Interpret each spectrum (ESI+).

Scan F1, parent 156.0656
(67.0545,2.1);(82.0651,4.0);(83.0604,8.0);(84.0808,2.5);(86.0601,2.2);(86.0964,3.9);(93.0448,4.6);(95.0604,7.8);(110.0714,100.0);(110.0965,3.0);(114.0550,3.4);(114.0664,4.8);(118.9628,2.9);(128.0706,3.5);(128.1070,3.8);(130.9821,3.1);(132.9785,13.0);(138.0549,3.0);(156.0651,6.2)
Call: Ion formula C7H10NO3+; adduct and structure open. This ion alone may not settle the call. Eluted at 0.7 min.

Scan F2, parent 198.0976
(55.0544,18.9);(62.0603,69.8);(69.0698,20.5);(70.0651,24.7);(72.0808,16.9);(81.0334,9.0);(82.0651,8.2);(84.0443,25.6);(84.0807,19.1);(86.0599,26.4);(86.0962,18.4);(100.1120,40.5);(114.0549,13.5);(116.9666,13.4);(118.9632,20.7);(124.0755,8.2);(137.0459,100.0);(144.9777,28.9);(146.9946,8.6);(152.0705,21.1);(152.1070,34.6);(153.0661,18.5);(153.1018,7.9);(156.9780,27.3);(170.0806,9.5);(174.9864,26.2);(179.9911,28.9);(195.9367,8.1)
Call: Fragments with one fitting formula: 153.0661 C7H9N2O2+, 137.0459 C5H5N4O+, 62.0603 C2H8NO+. No formula scored well. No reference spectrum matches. Eluted at 0.8 min.

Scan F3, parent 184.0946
(60.0811,19.2) C3H10N+;(70.0652,9.6) C4H8N+;(71.0730,8.3);(86.0965,100.0) C5H12N+ loss of C2H3NaO3;(98.9842,13.7);(104.1069,5.1) C5H14NO+ loss of C2HNaO2;(125.0000,80.7);(125.0209,56.8) C4H6NaO3+ loss of C3H9N;(166.0022,2.9);(166.0476,17.1);(184.0940,18.3) C7H15NNaO3+ (precursor)
Call: Ion C7H15NNaO3+, likely [M+Na]+ of C7H15NO3; structure open. Likely class: Organonitrogen compounds. This ion alone may not settle the call. Estimated probability 0.75. Eluted at 0.3 min.

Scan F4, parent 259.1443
(60.0811,54.1) C3H10N+;(70.0653,3.4);(84.0444,2.3);(84.0808,7.4) C5H10N+;(86.0965,5.4) C5H12N+;(87.0997,2.3);(104.1070,11.5) C5H14NO+;(105.1104,14.6);(117.0699,6.8) C9H9+;(124.9999,4.1);(143.0729,2.1);(144.0568,3.1);(144.0809,7.4) C10H10N+;(145.0649,20.7) C10H9O+;(154.0652,7.5) C11H8N+;(155.0605,2.2);(155.0731,2.7);(171.0680,10.2) C11H9NO+•;(172.0757,58.5) C11H10NO+ loss of C4H9NO;(182.0601,5.4) C12H8NO+ loss of C3H11NO;(186.0549,3.0);(200.0707,100.0) C12H10NO2+ loss of C3H9N
Call: Ion formula probably C15H19N2O2+. Estimated probability 0.88. Eluted at 0.6 min.

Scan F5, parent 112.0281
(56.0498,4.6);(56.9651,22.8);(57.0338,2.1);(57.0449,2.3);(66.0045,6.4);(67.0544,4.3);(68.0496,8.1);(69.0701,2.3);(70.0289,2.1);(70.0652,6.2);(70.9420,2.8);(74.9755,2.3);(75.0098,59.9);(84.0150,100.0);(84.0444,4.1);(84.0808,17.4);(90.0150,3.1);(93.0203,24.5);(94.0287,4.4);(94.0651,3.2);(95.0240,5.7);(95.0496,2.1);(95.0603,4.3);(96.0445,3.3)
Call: Fragments with one fitting formula: 95.0240 C4H3N2O+. No formula scored well. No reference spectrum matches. Eluted at 2.0 min.

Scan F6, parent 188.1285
(55.0546,25.6) C4H7+;(57.0702,9.3) C4H9+;(67.0544,10.8) C5H7+;(79.0543,17.5) C6H7+;(81.0699,6.9) C6H9+;(83.0856,25.3) C6H11+;(84.0808,10.8) C5H10N+;(86.0600,7.4) C4H8NO+;(86.0965,8.2) C5H12N+;(97.1013,36.3) C7H13+ loss of C2H5NO3;(107.0856,37.6) C8H11+ loss of CH7NO3;(117.0699,6.0) C9H9+ loss of H9NO3;(118.0652,48.5) C8H8N+ loss of CH10O3;(124.1122,15.2) C8H14N+ loss of CH2O2 + H2O;(125.0961,38.2) C8H13O+ loss of CH5NO2;(135.0806,22.0) C9H11O+ loss of 2 H2O + NH3;(142.0659,7.3);(142.0864,6.0) C7H12NO2+ loss of C2H6O;(142.1228,24.2) C8H16NO+ loss of CH2O2;(143.0733,6.0);(144.0807,21.5);(146.0601,100.0);(152.1072,18.5) C9H14NO+ loss of 2 H2O;(153.0912,17.2) C9H13O2+ loss of H2O + NH3;(160.0757,5.9);(164.9845,11.1);(170.0602,10.5);(170.1177,91.6) C9H16NO2+ loss of H2O
Call: Ion C9H18NO3+, likely [M+H]+ of C9H17NO3; structure open. Estimated probability 0.88. Eluted at 2.5 min.

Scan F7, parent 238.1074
(61.0108,15.1);(70.0653,28.1) C4H8N+;(72.0808,9.0) C4H10N+;(84.0444,19.6) C4H6NO+;(84.0808,27.8) C5H10N+;(86.0965,44.3) C5H12N+;(91.0543,10.9) C7H7+;(103.0542,9.9) C8H7+;(105.0697,10.6) C8H9+;(119.0730,17.0) C8H9N+•;(120.0808,23.6) C8H10N+;(129.1025,8.2);(132.0808,9.1) C9H10N+;(143.1177,22.6);(144.0811,15.7) C10H10N+ loss of C2H6O4;(156.0815,14.0) C11H10N+ loss of CH6O4;(162.0912,7.3) C10H12NO+ loss of C2H4O3;(169.9862,12.8);(174.0911,15.1) C11H12NO+ loss of CH2O2 + H2O;(175.1191,12.8);(176.9925,14.3);(178.0150,15.9);(186.9683,10.5);(192.1020,98.0) C11H14NO2+ loss of CH2O2;(195.0031,100.0);(219.9756,29.4);(220.0970,6.9) C12H14NO3+ loss of H2O;(238.1045,24.2)
Call: Ion formula C12H16NO4+; adduct and structure open. Estimated probability 0.95. Eluted at 0.6 min.

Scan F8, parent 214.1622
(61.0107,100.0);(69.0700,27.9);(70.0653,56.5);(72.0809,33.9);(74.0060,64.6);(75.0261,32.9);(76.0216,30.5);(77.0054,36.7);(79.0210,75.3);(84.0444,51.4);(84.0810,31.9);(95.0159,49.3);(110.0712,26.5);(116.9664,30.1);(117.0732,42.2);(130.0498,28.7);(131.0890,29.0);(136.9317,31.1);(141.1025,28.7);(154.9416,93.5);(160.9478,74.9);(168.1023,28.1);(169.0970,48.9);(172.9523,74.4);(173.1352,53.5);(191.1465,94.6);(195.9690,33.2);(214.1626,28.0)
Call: Ion formula probably C12H24NS+. The call may need more than this one scan. Much of the strong signal is not assigned to this ion. Eluted at 1.0 min.

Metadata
Sample origin: Mus musculus
Acquired on: Q Exactive
Study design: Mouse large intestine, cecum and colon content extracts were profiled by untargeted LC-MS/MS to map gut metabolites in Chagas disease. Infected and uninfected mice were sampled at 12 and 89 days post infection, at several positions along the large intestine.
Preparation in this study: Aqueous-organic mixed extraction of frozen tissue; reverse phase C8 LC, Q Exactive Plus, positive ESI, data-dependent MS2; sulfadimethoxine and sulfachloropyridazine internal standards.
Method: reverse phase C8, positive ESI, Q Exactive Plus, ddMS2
Health: Chagas disease
Setting: 2.5 cm from anus
Time: 89 days post infection
Treatment: Trypanosoma cruzi infection
Material: large intestine tissue
Dataset: Mice GIMap Large-Intestine Positive
